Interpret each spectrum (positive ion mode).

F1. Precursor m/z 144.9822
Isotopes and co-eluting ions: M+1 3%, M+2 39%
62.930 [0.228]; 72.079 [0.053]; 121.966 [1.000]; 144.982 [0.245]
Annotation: Reads as inorganic or metal-containing ion. A better scan would help confirm this. Observed at 959 s. CE 30.

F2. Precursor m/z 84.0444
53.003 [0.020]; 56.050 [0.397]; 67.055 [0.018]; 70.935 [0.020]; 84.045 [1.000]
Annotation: Ion C4H6NO+, likely [M+H]+ of C4H5NO; structure open. The spectrum may be mixed. Observed at 1094 s. CE 30.
Fragment ions: m/z 84.045 C4H6NO+ precursor; m/z 56.050 C3H6N+ (loss of CO); m/z 53.003 C3HO+ (loss of CH5N)

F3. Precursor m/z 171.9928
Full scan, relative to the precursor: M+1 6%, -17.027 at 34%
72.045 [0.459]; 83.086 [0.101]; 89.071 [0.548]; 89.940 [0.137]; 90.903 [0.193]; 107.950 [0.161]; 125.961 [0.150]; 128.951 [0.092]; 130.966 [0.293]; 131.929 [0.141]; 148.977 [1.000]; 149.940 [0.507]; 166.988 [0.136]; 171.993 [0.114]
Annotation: Reads as inorganic or metal-containing ion. Observed at 1093 s. CE 30.

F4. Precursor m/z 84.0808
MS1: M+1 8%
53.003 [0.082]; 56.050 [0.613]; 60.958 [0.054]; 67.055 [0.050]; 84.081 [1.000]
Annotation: Ion C5H10N+, likely [M+H]+ of C5H9N; structure open. Observed at 1086 s. CE 30.
Fragment ions: m/z 84.081 C5H10N+ precursor; m/z 67.055 C5H7+ (loss of NH3); m/z 56.050 C3H6N+ (loss of C2H4)
Ranked candidates for C5H9N [M+H]+: 2-Methylbutyronitrile, CCC(C)C#N 26%; other 74%

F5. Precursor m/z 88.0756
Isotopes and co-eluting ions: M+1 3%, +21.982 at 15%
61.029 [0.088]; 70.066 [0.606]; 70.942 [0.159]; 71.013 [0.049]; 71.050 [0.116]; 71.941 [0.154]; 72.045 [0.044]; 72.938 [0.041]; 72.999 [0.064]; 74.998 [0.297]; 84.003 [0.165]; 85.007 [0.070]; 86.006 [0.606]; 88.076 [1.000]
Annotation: Ion formula probably C4H10NO+. The call may need more than this one scan. Observed at 1097 s. CE 30.

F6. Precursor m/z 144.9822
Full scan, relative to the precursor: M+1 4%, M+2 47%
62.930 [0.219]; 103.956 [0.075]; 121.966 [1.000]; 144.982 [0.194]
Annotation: Reads as inorganic or metal-containing ion. Observed at 1067 s. CE 30.

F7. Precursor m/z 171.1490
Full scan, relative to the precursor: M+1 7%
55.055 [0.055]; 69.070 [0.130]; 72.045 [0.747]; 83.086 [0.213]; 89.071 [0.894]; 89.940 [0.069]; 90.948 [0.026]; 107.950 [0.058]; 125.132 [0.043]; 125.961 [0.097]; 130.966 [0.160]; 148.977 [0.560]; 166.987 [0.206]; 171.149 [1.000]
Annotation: [M+H]+ of C9H18N2O; a weak lead is 3-Cyclohexyl-1,1-dimethylurea, CN(C)C(=O)NC1CCCCC1 or something close to it. Observed at 1104 s. CE 30.
Fragment ions: m/z 171.149 C9H19N2O+ precursor; m/z 89.071 C3H9N2O+ (loss of C6H10); m/z 83.086 C6H11+ (loss of C3H8N2O); m/z 72.045 C3H6NO+ (loss of C6H13N); m/z 69.070 C5H9+ (loss of C4H10N2O); m/z 55.055 C4H7+ (loss of C5H12N2O)
Ranked candidates for C9H18N2O [M+H]+: 3-Cyclohexyl-1,1-dimethylurea, CN(C)C(=O)NC1CCCCC1 47%; other 53%

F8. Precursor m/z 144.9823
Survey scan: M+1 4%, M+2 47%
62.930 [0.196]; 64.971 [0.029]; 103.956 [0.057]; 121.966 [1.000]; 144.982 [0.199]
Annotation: Reads as inorganic or metal-containing ion. Observed at 1036 s. CE 30.

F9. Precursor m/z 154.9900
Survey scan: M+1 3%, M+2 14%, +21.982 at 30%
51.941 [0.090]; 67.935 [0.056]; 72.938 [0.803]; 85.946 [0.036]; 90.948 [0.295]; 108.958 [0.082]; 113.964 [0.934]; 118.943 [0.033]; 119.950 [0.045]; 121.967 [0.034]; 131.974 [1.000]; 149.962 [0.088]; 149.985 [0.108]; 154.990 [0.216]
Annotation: Reads as inorganic or metal-containing ion. Observed at 1101 s. CE 30.

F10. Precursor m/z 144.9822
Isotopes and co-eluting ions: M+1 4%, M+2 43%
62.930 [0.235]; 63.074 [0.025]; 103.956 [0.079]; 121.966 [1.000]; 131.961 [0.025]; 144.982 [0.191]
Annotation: Reads as inorganic or metal-containing ion. Observed at 1052 s. CE 30.

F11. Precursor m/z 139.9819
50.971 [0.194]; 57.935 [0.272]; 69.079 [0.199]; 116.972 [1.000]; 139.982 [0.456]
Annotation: Reads as inorganic or metal-containing ion. The spectrum may be mixed. Observed at 1105 s. CE 30.

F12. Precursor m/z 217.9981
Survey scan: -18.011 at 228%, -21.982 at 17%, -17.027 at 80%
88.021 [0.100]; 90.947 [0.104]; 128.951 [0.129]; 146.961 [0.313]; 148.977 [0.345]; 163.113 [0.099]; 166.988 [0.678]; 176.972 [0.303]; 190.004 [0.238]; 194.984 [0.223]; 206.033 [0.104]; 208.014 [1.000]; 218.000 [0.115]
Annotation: Reads as inorganic or metal-containing ion. Observed at 1097 s. CE 30.

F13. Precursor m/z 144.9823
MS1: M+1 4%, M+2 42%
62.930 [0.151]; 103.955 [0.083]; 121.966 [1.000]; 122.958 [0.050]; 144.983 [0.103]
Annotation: Reads as inorganic or metal-containing ion. Observed at 974 s. CE 30.

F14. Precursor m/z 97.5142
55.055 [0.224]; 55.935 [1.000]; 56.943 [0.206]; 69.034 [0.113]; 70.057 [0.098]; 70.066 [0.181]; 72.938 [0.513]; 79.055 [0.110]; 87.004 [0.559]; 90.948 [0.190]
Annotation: No annotation. The spectrum may be mixed. Observed at 1103 s. CE 30.

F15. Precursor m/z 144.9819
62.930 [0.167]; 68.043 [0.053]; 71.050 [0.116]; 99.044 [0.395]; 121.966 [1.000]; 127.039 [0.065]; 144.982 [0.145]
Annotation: Reads as inorganic or metal-containing ion. A better scan would help confirm this. The spectrum may be mixed. Observed at 1098 s. CE 30.

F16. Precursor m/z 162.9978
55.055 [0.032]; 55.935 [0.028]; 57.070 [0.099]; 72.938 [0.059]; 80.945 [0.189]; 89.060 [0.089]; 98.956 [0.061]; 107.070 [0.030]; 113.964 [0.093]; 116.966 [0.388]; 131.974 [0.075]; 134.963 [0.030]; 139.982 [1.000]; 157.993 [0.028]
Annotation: Reads as inorganic or metal-containing ion. The spectrum may be mixed. Observed at 1101 s. CE 30.

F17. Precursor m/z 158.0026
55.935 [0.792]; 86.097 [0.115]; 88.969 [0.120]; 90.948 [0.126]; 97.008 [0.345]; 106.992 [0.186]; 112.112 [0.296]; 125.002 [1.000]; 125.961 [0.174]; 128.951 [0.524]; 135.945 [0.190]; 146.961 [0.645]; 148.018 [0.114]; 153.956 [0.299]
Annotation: Reads as inorganic or metal-containing ion. A better scan would help confirm this. The spectrum may be mixed. Observed at 1092 s. CE 30.

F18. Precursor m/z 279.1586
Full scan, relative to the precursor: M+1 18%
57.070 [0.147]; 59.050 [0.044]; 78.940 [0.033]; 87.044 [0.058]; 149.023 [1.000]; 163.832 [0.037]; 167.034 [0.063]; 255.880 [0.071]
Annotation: [M+H]+ of C16H22O4; a weak lead is MEHP, CCCCC(CC)COC(=O)c1ccccc1C(=O)O or something close to it. Likely class: Benzene and substituted derivatives. Observed at 1096 s. CE 30.
Fragment ions: m/z 167.034 C8H7O4+ (loss of C8H16); m/z 149.023 C8H5O3+ (loss of C8H18O); m/z 87.044 C4H7O2+ (loss of C12H16O2); m/z 59.050 C3H7O+; m/z 57.070 C4H9+
Ranked candidates for C16H22O4 [M+H]+: MEHP, CCCCC(CC)COC(=O)c1ccccc1C(=O)O 34%; Octyl hydrogen phthalate, CCCCCCCCOC(=O)c1ccccc1C(=O)O 4%; other 62%

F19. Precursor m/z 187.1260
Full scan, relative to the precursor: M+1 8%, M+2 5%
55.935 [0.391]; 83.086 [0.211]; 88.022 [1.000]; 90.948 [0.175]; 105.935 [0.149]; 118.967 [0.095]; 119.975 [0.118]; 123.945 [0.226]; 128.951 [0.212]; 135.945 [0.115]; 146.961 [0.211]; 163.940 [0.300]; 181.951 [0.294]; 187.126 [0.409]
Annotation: Ion formula C9H19N2S+; adduct and structure open. A better scan would help confirm this. Some main peaks are unassigned, so the spectrum may be mixed. Observed at 1105 s. CE 30.

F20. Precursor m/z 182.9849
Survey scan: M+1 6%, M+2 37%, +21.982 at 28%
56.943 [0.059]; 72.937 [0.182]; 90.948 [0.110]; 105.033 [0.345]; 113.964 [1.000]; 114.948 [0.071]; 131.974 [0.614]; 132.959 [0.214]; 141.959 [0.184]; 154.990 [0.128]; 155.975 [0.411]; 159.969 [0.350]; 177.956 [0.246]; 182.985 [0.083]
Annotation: Reads as inorganic or metal-containing ion. Observed at 1100 s. CE 30.

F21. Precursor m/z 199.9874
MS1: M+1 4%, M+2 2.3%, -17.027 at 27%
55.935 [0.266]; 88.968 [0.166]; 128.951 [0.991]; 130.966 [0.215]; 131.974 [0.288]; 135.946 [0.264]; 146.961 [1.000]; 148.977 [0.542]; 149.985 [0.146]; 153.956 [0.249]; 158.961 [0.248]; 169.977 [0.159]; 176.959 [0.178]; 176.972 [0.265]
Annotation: Reads as inorganic or metal-containing ion. Observed at 1106 s. CE 30.

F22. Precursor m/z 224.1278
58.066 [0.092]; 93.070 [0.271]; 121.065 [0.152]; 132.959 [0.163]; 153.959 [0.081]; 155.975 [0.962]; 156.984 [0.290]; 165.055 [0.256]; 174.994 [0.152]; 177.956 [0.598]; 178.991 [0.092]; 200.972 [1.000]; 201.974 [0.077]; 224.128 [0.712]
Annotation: Ion formula probably C12H18NO3+. Some main peaks are unassigned, so the spectrum may be mixed. The spectrum may be mixed. Observed at 1100 s. CE 30.

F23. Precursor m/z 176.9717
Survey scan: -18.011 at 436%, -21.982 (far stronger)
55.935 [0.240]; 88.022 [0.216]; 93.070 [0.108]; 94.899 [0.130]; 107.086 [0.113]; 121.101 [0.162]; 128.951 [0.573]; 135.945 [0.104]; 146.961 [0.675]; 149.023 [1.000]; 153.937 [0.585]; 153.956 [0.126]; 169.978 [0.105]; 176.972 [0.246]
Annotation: Reads as inorganic or metal-containing ion. Observed at 1093 s. CE 30.

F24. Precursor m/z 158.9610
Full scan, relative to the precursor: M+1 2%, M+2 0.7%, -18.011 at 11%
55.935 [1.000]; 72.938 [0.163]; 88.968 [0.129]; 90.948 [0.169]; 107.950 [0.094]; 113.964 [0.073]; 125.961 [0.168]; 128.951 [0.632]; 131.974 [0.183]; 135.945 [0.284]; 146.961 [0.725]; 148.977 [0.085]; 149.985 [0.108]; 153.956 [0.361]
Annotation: Reads as inorganic or metal-containing ion. Observed at 1098 s. CE 30.

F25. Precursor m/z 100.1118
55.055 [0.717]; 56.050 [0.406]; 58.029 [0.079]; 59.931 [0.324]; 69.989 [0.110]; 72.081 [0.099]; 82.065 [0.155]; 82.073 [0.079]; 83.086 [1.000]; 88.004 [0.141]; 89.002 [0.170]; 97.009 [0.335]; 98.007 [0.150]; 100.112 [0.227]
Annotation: Ion formula probably C6H14N+. The call may need more than this one scan. The spectrum may be mixed. Observed at 1096 s. CE 30.
Fragment ions: m/z 100.112 C6H14N+ precursor; m/z 83.086 C6H11+ (loss of NH3); m/z 72.081 C4H10N+ (loss of C2H4); m/z 56.050 C3H6N+ (loss of C3H8); m/z 55.055 C4H7+ (loss of C2H7N)
Ranked candidates for C6H13N [M+H]+: Cyclohexylamine, NC1CCCCC1 21%; other 79%

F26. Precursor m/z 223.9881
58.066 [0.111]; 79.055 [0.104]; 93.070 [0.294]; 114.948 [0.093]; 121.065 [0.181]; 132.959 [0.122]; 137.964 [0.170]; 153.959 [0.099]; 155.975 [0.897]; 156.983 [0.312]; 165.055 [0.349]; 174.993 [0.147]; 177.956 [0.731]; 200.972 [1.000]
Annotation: Reads as inorganic or metal-containing ion. Observed at 1102 s. CE 30.

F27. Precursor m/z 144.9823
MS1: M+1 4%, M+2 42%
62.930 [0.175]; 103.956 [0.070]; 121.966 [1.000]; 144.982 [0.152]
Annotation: Reads as inorganic or metal-containing ion. Observed at 1006 s. CE 30.

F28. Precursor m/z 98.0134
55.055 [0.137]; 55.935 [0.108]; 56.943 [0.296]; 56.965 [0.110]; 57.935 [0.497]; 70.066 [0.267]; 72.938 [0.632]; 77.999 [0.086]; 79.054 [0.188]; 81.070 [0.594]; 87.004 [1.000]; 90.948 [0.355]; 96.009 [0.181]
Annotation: Unassigned. The spectrum may be mixed. Observed at 1102 s. CE 30.

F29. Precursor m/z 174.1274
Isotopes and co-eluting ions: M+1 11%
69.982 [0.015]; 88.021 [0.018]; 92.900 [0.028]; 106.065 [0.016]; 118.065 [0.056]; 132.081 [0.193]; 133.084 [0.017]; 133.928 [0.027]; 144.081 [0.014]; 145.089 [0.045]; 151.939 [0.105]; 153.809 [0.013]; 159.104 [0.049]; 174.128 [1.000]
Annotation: [M+H]+ of C12H15N; a weak lead is 2,2,4-Trimethyl-1,2-dihydroquinoline, CC1=CC(C)(C)Nc2ccccc21 or something close to it. Observed at 1098 s. CE 30.
Fragment ions: m/z 174.128 C12H16N+ precursor; m/z 159.104 C11H13N+•; m/z 145.089 C10H11N+•; m/z 144.081 C10H10N+ (loss of C2H6); m/z 132.081 C9H10N+ (loss of C3H6); m/z 118.065 C8H8N+ (loss of C4H8); m/z 106.065 C7H8N+ (loss of C5H8)
Ranked candidates for C12H15N [M+H]+: 2,2,4-Trimethyl-1,2-dihydroquinoline, CC1=CC(C)(C)Nc2ccccc21 43%; other 57%

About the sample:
Instrument: Thermo Scientific Q Exactive Plus
